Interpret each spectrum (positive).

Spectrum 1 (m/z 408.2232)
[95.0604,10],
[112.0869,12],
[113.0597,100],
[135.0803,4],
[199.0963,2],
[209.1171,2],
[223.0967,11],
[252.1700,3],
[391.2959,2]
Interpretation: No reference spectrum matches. Formula: undetermined. Small ions: 113.0597 C6H9O2+, 112.0869 C5H10N3+, 95.0604 C5H7N2+. RT 3.2 min.

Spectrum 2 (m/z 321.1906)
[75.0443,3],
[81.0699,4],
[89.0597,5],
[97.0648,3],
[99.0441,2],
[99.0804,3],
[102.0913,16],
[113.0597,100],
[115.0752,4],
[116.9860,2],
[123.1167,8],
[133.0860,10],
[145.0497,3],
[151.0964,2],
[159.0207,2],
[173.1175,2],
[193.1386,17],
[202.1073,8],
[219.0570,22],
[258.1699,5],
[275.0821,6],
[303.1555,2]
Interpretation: Ion formula probably C15H29O7+. This ion alone may not settle the call. (p = 0.88). RT 2.7 min.

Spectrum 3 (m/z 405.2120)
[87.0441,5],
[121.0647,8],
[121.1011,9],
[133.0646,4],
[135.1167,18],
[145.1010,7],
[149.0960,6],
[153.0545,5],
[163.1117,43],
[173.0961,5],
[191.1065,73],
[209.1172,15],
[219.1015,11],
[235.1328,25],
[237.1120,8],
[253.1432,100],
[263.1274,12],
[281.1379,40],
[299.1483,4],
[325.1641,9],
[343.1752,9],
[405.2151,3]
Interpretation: Assigned ions: 253.1432 C14H21O4+, 191.1065 C12H15O2+, 163.1117 C11H15O+. Ion C19H33O9+, likely [M+H]+ of C19H32O9; structure open. (p = 0.82). RT 2.8 min.

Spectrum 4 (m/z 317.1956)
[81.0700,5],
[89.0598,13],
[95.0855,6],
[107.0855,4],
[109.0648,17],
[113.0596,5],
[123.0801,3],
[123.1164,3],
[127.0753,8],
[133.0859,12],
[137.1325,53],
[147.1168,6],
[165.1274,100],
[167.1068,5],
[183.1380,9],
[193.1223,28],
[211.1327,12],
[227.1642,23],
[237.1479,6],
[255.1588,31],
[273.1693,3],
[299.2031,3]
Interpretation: Fragment formulas: 255.1588 C14H23O4+, 227.1642 C13H23O3+, 165.1274 C11H17O+, 137.1325 C10H17+, 109.0648 C7H9O+, 89.0598 C4H9O2+. Ion C16H29O6+, likely [M+H]+ of C16H28O6; structure open. (p = 0.85). RT 3.2 min.

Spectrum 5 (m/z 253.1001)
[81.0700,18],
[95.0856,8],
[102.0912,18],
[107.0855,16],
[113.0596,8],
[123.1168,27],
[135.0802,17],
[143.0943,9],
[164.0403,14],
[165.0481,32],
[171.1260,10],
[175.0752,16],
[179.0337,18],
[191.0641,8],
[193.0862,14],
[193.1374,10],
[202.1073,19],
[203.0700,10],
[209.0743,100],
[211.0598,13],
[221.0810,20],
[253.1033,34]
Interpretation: Ion formula probably C12H17N2O2S+. (p = 0.57). RT 3.0 min.

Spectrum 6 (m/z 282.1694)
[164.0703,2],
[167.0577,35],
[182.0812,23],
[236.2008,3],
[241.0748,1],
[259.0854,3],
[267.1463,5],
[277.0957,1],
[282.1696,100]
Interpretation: Ion C15H24NO4+, likely [M+H]+ of C15H23NO4; structure open. (p = 0.80). RT 2.9 min.
Candidates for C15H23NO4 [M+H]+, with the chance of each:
  CN(C)c1ccc(C(=O)OCCCCCCO)cc1O (in silico) 10%
  other 90%

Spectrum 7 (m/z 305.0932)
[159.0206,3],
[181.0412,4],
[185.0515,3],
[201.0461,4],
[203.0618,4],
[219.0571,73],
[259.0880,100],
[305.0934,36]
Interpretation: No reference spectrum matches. Formula candidates: C16H18O4P+ (score 0.59, explains 100%); C15H14FN2O4+ (score 0.29, explains 100%). The first would be C16H17O4P as [M+H]+. Neutral losses: CH2O2 to 259.0880. RT 2.7 min.

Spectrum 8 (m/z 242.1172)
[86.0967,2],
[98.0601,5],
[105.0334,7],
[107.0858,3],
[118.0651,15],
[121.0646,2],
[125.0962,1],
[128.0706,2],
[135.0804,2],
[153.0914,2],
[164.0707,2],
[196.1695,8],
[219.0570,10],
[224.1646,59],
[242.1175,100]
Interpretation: Ion formula C15H16NO2+; adduct and structure open. This scan alone may not settle the call. RT 3.0 min.

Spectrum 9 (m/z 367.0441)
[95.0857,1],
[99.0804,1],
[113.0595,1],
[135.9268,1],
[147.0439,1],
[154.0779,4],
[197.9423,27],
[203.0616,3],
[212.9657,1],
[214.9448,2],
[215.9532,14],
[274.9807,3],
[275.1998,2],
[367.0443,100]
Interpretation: Reads as inorganic or metal-containing ion. (p = 0.80). RT 3.2 min.

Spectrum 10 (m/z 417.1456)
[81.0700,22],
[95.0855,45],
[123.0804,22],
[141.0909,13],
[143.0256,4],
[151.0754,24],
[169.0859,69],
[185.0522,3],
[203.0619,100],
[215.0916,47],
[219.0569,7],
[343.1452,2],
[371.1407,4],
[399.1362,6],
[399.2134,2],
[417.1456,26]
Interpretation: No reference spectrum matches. Formula candidates: C22H26O6P+ (score 0.66, explains 96%); C23H26ClO5+ (score 0.08, explains 93%). Small ions: 141.0909 C8H13O2+, 123.0804 C8H11O+, 95.0855 C7H11+, 81.0700 C6H9+. RT 3.0 min.

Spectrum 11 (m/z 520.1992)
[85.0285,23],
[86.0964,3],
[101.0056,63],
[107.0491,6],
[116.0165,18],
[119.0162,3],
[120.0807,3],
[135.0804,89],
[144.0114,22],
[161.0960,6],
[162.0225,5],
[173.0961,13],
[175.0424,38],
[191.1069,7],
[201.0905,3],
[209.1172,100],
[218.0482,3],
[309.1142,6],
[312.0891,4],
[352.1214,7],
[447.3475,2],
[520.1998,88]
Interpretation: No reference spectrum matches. Formula candidates: C26H34NO8S+ (score 0.65, explains 100%). Assuming C26H34NO8S+: assigned ions: 209.1172 C12H17O3+, 135.0804 C9H11O+, 101.0056 C4H5OS+. RT 3.1 min.

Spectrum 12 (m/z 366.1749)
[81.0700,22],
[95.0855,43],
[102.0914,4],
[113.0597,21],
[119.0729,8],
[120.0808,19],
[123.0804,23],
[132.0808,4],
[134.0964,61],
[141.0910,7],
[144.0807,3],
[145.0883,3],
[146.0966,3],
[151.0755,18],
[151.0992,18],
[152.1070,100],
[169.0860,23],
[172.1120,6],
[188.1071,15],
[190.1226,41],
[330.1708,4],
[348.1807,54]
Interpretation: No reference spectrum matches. Formula: undetermined. Small ions: 152.1070 C9H14NO+, 134.0964 C9H12N+, 123.0804 C8H11O+, 95.0855 C7H11+, 81.0700 C6H9+. RT 2.7 min.

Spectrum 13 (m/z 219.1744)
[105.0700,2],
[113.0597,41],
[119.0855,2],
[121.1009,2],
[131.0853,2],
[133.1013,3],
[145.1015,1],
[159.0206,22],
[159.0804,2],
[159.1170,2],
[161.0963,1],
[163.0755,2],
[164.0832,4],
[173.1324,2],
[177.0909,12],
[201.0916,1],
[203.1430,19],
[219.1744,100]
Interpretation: Ion formula probably C15H23O+. RT 3.2 min.

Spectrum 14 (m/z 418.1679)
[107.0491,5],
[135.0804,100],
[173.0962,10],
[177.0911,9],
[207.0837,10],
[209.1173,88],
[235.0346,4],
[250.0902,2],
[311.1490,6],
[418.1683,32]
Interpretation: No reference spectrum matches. Formula candidates: C22H28NO5S+ (score 0.62, explains 89%). The first would be C22H27NO5S as [M+H]+. Small ions: 135.0804 C9H11O+, 107.0491 C7H7O+. RT 2.9 min.

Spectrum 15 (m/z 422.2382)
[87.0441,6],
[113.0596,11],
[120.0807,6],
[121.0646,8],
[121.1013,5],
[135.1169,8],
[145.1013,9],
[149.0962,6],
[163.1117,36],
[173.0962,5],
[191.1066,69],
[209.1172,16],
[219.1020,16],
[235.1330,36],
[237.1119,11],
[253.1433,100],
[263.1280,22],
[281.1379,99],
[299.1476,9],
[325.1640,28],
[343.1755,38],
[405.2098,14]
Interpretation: Assigned ions: 343.1755 C17H27O7+, 191.1066 C12H15O2+. Ion C19H36NO9+, likely [M+NH4]+ of C19H32O9; structure open. Much of the strong signal is not assigned to this ion. RT 2.8 min.

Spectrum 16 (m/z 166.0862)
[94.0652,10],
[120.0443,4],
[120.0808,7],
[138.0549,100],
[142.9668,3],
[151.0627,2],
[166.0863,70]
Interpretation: Fragments: 138.0549 C7H8NO2+, 120.0808 C8H10N+, 120.0443 C7H6NO+, 94.0652 C6H8N+. Tentatively benzocaine, CCOC(=O)c1ccc(N)cc1 (C9H11NO2, [M+H]+). (p = 0.67). RT 3.0 min.
Candidates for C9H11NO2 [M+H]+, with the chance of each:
  benzocaine, CCOC(=O)c1ccc(N)cc1 67%
  Ethyl 3-aminobenzoate, CCOC(=O)c1cccc(N)c1 10%
  other 23%

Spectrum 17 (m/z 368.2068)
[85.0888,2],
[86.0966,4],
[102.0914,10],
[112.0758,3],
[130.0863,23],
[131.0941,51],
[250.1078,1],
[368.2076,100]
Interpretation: Ion formula probably C19H30NO6+. This scan alone may not settle the call. (p = 0.80). RT 3.0 min.

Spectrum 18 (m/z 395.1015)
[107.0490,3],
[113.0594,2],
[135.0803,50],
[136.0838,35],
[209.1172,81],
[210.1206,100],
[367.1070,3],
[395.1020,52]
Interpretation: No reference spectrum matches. Formula candidates: C16H19N4O6S+ (score 0.73, explains 97%). The first would be C16H18N4O6S as [M+H]+. Assuming C16H19N4O6S+: assigned ions: 209.1172 C12H17O3+, 135.0803 C9H11O+. RT 3.2 min.

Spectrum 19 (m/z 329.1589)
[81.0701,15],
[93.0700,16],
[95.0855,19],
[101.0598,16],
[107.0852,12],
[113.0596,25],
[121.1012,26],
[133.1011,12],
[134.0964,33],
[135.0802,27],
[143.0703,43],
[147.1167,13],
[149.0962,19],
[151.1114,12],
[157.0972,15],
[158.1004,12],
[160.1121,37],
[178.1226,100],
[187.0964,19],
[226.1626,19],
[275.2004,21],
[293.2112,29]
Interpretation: Ion formula probably C16H25O7+. This ion alone may not settle the call. (p = 0.51). RT 3.1 min.

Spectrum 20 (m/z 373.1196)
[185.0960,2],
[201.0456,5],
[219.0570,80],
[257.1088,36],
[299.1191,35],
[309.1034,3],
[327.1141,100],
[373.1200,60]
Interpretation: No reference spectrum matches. Formula candidates: C20H22O5P+ (score 0.83, explains 100%); C21H22ClO4+ (score 0.14, explains 94%). Neutral losses: CH2O2 to 327.1141, C2H2O3 to 299.1191. RT 3.1 min.

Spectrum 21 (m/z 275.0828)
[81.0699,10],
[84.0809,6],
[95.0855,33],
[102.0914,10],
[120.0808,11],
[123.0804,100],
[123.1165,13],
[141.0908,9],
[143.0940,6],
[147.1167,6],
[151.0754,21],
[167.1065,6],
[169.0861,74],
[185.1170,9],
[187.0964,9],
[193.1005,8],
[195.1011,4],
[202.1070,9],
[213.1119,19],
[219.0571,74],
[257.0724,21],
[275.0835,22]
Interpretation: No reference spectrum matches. Formula: undetermined. Neutral losses: H2O to 257.0724. Small ions: 123.0804 C8H11O+, 120.0808 C8H10N+, 102.0914 C5H12NO+, 95.0855 C7H11+, 81.0699 C6H9+. RT 2.8 min.

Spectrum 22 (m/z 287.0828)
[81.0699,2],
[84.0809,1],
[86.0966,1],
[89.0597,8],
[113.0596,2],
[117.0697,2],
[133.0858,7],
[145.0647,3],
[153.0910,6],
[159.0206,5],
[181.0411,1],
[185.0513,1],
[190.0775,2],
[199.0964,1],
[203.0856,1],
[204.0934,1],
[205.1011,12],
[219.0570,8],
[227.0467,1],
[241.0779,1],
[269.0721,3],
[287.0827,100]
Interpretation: Ion formula probably C18H16KO+. This ion alone may not settle the call. (p = 0.55). RT 3.0 min.

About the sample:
Sample origin: Homo sapiens
Instrument: Q Exactive
Study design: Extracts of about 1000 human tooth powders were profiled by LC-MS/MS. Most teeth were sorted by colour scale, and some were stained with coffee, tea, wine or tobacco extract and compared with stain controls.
Material: tooth powder
Clinical group: no disease reported
Extract: methanol-water (1:1)
Method: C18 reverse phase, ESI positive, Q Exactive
Data set: phase2 1000 teeth
Accession: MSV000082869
